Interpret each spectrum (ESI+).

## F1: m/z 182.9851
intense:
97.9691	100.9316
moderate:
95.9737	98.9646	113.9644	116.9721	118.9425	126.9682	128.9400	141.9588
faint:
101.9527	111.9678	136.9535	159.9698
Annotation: Reads as inorganic or metal-containing ion. tR 16.8 min.

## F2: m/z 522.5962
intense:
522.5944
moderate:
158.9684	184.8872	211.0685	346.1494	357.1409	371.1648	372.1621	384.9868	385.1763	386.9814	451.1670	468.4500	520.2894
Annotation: Tentative composition C36H76N+. Much of the strong signal is not assigned to this ion. tR 15.3 min.

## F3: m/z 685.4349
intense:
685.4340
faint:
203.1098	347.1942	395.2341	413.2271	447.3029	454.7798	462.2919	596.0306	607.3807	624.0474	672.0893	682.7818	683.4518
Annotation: The ion is C42H63NaO4P+. Another ion of the same compound would help confirm this. tR 14.8 min.

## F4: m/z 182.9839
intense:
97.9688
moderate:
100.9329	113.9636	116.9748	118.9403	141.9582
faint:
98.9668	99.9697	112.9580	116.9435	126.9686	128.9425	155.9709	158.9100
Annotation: Reads as inorganic or metal-containing ion. tR 16.9 min.

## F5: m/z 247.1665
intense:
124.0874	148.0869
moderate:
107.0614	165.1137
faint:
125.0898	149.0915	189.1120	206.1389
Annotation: Tentative composition C12H19N6+. Another ion of the same compound would help confirm this. tR 16.3 min.
Peak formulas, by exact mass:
- 124.0874 C6H10N3+
- 148.0869 C8H10N3+ loss of C4H9N3
- 165.1137 C8H13N4+ loss of C4H6N2

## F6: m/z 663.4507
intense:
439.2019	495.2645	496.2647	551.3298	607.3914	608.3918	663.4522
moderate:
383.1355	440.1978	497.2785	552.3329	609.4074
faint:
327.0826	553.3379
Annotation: [M+H]+ of C42H63O4P; best candidate, uncertain: Tris(2,4-di-tert-butylphenyl)phosphate, CC(C)(C)c1ccc(OP(=O)(Oc2ccc(C(C)(C)C)cc2C(C)(C)C)Oc2ccc(C(C)(C)C)cc2C(C)(C)C)c(C(C)(C)C)c1. tR 14.7 min.
Chance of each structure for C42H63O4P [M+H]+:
- Tris(2,4-di-tert-butylphenyl)phosphate, CC(C)(C)c1ccc(OP(=O)(Oc2ccc(C(C)(C)C)cc2C(C)(C)C)Oc2ccc(C(C)(C)C)cc2C(C)(C)C)c(C(C)(C)C)c1 (0.62)
- none of these (0.38)
Peak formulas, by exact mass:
- 439.2019 C26H32O4P+
- 495.2645 C30H40O4P+
- 551.3298 C34H48O4P+
- 607.3914 C38H56O4P+ loss of C4H8
- 609.4074 C38H58O4P+ loss of C4H6
- 663.4522 precursor

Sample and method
Organism: Homo sapiens
MS platform: maXis
This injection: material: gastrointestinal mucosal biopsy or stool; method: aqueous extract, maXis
Study: Human dataset
